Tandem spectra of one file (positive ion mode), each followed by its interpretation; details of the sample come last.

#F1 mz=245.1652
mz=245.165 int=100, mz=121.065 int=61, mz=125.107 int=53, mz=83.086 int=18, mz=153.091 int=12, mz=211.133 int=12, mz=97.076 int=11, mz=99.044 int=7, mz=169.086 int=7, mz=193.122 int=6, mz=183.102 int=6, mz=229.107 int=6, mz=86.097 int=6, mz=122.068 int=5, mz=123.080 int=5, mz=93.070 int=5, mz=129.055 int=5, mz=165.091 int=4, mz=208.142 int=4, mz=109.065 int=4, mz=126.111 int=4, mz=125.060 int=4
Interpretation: Ion formula probably C15H21N2O+. This scan alone may not settle the call. Retention time: 1.9 min.
Peak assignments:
- 83.086 C6H11+
- 86.097 C5H12N+
- 93.070 C7H9+
- 97.076 C5H9N2+
- 109.065 C7H9O+
- 121.065 C8H9O+
- 123.080 C8H11O+
- 125.107 C7H13N2+
- 245.165 precursor

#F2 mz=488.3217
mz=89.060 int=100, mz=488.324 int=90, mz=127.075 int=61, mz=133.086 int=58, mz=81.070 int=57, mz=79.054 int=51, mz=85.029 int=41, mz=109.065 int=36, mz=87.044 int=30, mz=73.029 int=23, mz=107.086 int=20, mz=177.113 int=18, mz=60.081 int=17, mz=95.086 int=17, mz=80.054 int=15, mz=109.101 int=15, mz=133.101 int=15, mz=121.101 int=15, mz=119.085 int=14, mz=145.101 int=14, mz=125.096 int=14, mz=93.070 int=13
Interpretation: Formula candidates: C25H46NO8+ 0.70. Assuming C25H46NO8+: main product ions: 177.113 C8H17O4+, 145.101 C11H13+, 133.101 C10H13+, 133.086 C6H13O3+, 127.075 C7H11O2+, 125.096 C8H13O+, 121.101 C9H13+, 119.085 C9H11+, 109.101 C8H13+, 109.065 C7H9O+, 107.086 C8H11+, 95.086 C7H11+, 93.070 C7H9+, 89.060 C4H9O2+, 87.044 C4H7O2+, 85.029 C4H5O2+, 81.070 C6H9+, 79.054 C6H7+, 73.029 C3H5O2+. Retention time: 2.6 min.

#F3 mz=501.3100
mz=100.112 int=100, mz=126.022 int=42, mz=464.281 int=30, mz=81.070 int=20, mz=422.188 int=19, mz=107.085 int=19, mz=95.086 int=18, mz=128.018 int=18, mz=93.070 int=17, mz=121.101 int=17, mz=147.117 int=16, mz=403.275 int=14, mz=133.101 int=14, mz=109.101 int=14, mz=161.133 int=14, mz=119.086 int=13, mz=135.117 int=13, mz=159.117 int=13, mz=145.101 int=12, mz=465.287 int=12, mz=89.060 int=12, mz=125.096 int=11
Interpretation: Fragments with one fitting formula: 161.133 C12H17+, 159.117 C12H15+, 147.117 C11H15+, 145.101 C11H13+, 135.117 C10H15+, 133.101 C10H13+, 125.096 C8H13O+, 121.101 C9H13+, 119.086 C9H11+, 109.101 C8H13+, 107.085 C8H11+, 100.112 C6H14N+, 95.086 C7H11+, 93.070 C7H9+, 89.060 C4H9O2+, 81.070 C6H9+. Retention time: 2.8 min.

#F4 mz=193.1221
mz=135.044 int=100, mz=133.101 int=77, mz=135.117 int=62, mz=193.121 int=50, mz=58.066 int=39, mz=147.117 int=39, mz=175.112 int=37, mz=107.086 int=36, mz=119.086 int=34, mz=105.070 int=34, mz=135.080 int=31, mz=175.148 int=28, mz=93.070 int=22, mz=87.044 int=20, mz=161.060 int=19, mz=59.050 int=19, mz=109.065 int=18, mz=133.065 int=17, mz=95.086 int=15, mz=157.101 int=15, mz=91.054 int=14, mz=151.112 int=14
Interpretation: Likely formula C12H16O2 ([M+H]+, ion C12H17O2+). Retention time: 2.8 min.
Peak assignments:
- 59.050 C3H7O+
- 87.044 C4H7O2+
- 91.054 C7H7+
- 93.070 C7H9+
- 95.086 C7H11+ loss of C5H6O2
- 105.070 C8H9+ loss of C4H8O2
- 107.086 C8H11+ loss of C4H6O2
- 109.065 C7H9O+ loss of C5H8O
- 119.086 C9H11+ loss of C3H6O2
- 133.065 C9H9O+ loss of C3H8O
- 133.101 C10H13+ loss of C2H4O2
- 135.044 C8H7O2+ loss of C4H10
- 135.080 C9H11O+ loss of C3H6O
- 135.117 C10H15+ loss of C2H2O2
- 147.117 C11H15+ loss of CH2O2
- 151.112 C10H15O+ loss of C2H2O
- 157.101 C12H13+ loss of 2 H2O
- 175.112 C12H15O+ loss of H2O
- 193.121 precursor

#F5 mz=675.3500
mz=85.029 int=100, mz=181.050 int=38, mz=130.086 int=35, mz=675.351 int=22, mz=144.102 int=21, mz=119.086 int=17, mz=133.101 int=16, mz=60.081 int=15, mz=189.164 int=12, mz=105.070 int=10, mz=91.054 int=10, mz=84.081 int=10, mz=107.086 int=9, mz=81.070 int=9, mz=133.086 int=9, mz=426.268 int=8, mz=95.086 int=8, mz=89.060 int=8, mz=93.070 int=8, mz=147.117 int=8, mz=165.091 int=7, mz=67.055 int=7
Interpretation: Fragments with one fitting formula: 147.117 C11H15+, 133.101 C10H13+, 133.086 C6H13O3+, 130.086 C6H12NO2+, 119.086 C9H11+, 107.086 C8H11+, 105.070 C8H9+, 95.086 C7H11+, 93.070 C7H9+, 91.054 C7H7+, 89.060 C4H9O2+, 85.029 C4H5O2+, 84.081 C5H10N+, 81.070 C6H9+, 67.055 C5H7+, 60.081 C3H10N+. Possible markers: 85.029 (the acylcarnitine marker). Retention time: 2.8 min.

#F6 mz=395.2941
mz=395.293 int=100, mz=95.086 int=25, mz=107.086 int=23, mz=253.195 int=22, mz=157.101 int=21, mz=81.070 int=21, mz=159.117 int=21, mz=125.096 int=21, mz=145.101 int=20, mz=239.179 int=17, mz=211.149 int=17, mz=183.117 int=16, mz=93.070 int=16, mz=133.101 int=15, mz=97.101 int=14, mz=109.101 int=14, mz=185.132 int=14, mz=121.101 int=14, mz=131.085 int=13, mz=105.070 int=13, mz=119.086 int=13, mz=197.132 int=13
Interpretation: Ion formula probably C27H39O2+. This scan alone may not settle the call. Retention time: 2.9 min.
Peak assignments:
- 81.070 C6H9+
- 93.070 C7H9+
- 95.086 C7H11+
- 97.101 C7H13+
- 105.070 C8H9+
- 107.086 C8H11+
- 109.101 C8H13+
- 119.086 C9H11+
- 121.101 C9H13+
- 125.096 C8H13O+
- 131.085 C10H11+
- 133.101 C10H13+
- 145.101 C11H13+
- 157.101 C12H13+
- 159.117 C12H15+
- 183.117 C14H15+
- 185.132 C14H17+
- 197.132 C15H17+
- 211.149 C16H19+
- 239.179 C18H23+
- 253.195 C19H25+
- 395.293 precursor

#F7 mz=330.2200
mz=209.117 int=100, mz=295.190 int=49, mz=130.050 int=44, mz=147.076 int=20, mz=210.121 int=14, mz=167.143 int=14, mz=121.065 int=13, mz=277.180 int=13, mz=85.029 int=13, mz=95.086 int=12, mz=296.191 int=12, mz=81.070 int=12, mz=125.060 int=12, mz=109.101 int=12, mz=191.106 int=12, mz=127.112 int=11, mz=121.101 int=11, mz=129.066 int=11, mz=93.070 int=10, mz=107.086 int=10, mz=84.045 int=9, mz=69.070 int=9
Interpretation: Fragments with one fitting formula: 130.050 C5H8NO3+, 129.066 C5H9N2O2+, 121.101 C9H13+, 109.101 C8H13+, 107.086 C8H11+, 95.086 C7H11+, 93.070 C7H9+, 85.029 C4H5O2+, 84.045 C4H6NO+, 81.070 C6H9+, 69.070 C5H9+. Retention time: 2.9 min.

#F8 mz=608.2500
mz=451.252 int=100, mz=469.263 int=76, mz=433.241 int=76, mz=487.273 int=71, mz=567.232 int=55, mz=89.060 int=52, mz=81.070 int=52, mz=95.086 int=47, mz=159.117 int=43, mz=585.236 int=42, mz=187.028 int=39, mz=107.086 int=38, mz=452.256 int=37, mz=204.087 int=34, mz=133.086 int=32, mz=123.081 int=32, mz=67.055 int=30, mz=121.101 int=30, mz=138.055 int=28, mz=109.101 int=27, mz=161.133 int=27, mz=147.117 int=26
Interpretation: Formula candidates: C33H38NO10+ 0.27. Fragments with one fitting formula: 161.133 C12H17+, 159.117 C12H15+, 147.117 C11H15+, 138.055 C7H8NO2+, 123.081 C8H11O+, 121.101 C9H13+, 109.101 C8H13+, 107.086 C8H11+, 95.086 C7H11+, 89.060 C4H9O2+, 81.070 C6H9+, 67.055 C5H7+. Possible markers: 89.060 (polyethylene glycol unit). Retention time: 2.9 min.

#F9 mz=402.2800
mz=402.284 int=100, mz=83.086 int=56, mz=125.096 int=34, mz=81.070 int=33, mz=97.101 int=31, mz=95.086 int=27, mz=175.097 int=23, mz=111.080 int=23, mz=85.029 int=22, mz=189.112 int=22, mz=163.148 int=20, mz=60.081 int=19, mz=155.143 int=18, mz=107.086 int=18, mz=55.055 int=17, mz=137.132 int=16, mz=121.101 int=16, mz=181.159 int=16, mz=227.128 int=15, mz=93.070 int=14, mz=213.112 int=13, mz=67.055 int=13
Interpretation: Fragments with one fitting formula: 163.148 C12H19+, 137.132 C10H17+, 121.101 C9H13+, 107.086 C8H11+, 97.101 C7H13+, 95.086 C7H11+, 93.070 C7H9+, 85.029 C4H5O2+, 83.086 C6H11+, 81.070 C6H9+, 67.055 C5H7+, 60.081 C3H10N+, 55.055 C4H7+. Possible markers: 85.029 (the acylcarnitine marker). Retention time: 2.9 min.

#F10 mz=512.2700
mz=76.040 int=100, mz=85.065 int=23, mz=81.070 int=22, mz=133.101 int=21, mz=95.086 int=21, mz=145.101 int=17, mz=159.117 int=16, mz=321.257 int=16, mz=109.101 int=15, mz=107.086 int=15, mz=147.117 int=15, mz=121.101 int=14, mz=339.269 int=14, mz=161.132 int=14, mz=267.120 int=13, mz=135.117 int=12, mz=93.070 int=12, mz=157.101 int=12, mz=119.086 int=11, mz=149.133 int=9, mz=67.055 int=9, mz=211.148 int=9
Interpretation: Likely formula C26H41NO7S ([M+H]+, ion C26H42NO7S+). Class: Steroids and steroid derivatives. Retention time: 3.1 min.
Peak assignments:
- 67.055 C5H7+
- 76.040 C2H6NO2+
- 81.070 C6H9+
- 85.065 C5H9O+
- 93.070 C7H9+
- 95.086 C7H11+
- 107.086 C8H11+
- 109.101 C8H13+
- 119.086 C9H11+
- 121.101 C9H13+
- 133.101 C10H13+
- 135.117 C10H15+
- 145.101 C11H13+
- 147.117 C11H15+
- 149.133 C11H17+
- 157.101 C12H13+
- 159.117 C12H15+
- 161.132 C12H17+
- 211.148 C16H19+
- 267.120 C18H19S+
- 321.257 C24H33+
- 339.269 C24H35O+
Ranked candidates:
- CC(CCC(=O)NCC(=O)O)C1CCC2C3CC=C4CC(OS(=O)(=O)O)CCC4(C)C3CCC12C as [M+H]+ 27%
- CC(CCC(=O)NCC(=O)O)C1CCC2C3C(O)CC4CC(OS(=O)(=O)O)CCC4(C)C3CCC12C as [M+H-H2O]+ 5%
- not listed 68%

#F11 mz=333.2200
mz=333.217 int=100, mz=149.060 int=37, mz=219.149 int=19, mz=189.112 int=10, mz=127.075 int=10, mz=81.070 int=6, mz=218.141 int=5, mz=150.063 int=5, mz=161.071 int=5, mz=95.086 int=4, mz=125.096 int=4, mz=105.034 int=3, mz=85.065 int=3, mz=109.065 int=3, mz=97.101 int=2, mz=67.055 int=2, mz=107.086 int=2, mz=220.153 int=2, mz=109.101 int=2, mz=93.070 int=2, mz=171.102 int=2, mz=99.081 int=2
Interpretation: Fragments with one fitting formula: 125.096 C8H13O+, 109.101 C8H13+, 107.086 C8H11+, 99.081 C6H11O+, 97.101 C7H13+, 95.086 C7H11+, 93.070 C7H9+, 85.065 C5H9O+, 81.070 C6H9+, 67.055 C5H7+. Retention time: 3.1 min.

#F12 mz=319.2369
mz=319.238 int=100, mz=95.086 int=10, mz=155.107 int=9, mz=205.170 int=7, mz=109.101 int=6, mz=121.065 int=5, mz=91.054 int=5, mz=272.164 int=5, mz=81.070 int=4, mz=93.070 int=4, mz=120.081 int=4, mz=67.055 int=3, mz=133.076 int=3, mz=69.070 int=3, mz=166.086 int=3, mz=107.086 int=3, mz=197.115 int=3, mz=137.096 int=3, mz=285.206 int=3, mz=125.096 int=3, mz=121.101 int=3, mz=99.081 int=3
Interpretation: Formula candidates: C19H31N2O2+ 0.10. Fragments with one fitting formula: 137.096 C9H13O+, 133.076 C8H9N2+, 121.101 C9H13+, 121.065 C8H9O+, 120.081 C8H10N+, 109.101 C8H13+, 107.086 C8H11+, 99.081 C6H11O+, 95.086 C7H11+, 93.070 C7H9+, 91.054 C7H7+, 81.070 C6H9+, 69.070 C5H9+, 67.055 C5H7+. Possible markers: 120.081 (phenylalanine immonium), 91.054 (benzyl or tropylium). Retention time: 3.3 min.

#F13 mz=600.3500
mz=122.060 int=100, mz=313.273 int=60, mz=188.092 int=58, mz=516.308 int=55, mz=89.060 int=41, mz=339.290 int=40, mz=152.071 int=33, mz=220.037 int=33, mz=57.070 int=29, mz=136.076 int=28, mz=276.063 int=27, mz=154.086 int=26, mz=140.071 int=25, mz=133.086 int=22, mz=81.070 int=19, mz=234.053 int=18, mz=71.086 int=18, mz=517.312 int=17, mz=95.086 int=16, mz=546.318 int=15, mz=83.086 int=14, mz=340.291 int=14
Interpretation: Formula candidates: C27H55NO11P+ 0.27. Precursor loses 3 H2O to 546.318. Fragments with one fitting formula: 152.071 C8H10NO2+, 136.076 C8H10NO+, 122.060 C7H8NO+, 95.086 C7H11+, 89.060 C4H9O2+, 83.086 C6H11+, 81.070 C6H9+, 71.086 C5H11+, 57.070 C4H9+. Possible markers: 136.076 (tyrosine immonium), 89.060 (polyethylene glycol unit). Retention time: 4.0 min.

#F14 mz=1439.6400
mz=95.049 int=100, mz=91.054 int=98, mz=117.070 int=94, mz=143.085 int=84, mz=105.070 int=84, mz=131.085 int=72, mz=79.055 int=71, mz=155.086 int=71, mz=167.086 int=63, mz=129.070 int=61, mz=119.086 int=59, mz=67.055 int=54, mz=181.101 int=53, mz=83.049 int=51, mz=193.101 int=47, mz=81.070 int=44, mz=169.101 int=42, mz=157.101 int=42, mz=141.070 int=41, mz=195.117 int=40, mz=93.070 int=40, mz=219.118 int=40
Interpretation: Fragments with one fitting formula: 169.101 C13H13+, 157.101 C12H13+, 155.086 C12H11+, 143.085 C11H11+, 141.070 C11H9+, 131.085 C10H11+, 129.070 C10H9+, 119.086 C9H11+, 117.070 C9H9+, 105.070 C8H9+, 95.049 C6H7O+, 93.070 C7H9+, 91.054 C7H7+, 83.049 C5H7O+, 81.070 C6H9+, 79.055 C6H7+, 67.055 C5H7+. Possible markers: 91.054 (benzyl or tropylium). Retention time: 4.1 min.

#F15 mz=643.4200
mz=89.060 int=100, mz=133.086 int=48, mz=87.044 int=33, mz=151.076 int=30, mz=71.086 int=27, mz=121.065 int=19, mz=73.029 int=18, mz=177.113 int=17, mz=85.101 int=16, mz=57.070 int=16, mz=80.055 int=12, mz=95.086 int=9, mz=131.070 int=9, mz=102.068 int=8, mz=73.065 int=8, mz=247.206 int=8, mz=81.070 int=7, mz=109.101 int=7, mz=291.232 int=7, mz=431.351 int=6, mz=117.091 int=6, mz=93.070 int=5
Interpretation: Ion formula probably C36H60NaO8+. Another ion of the same compound would help confirm this. Retention time: 4.2 min.
Peak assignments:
- 57.070 C4H9+
- 71.086 C5H11+
- 73.029 C3H5O2+
- 73.065 C4H9O+
- 81.070 C6H9+
- 85.101 C6H13+
- 87.044 C4H7O2+
- 93.070 C7H9+
- 95.086 C7H11+
- 109.101 C8H13+
- 117.091 C6H13O2+
- 121.065 C8H9O+
- 131.070 C6H11O3+
- 151.076 C9H11O2+
- 247.206 C17H27O+
- 291.232 C19H31O2+

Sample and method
Source: Homo sapiens
Acquired on: Q Exactive
Sample: time: day 6; method: C18 reverse phase, positive ESI, Q Exactive; material: feces; extract: ethanol-water (9:1)
Keywords: SEED, untargeted metabolomics, fecal
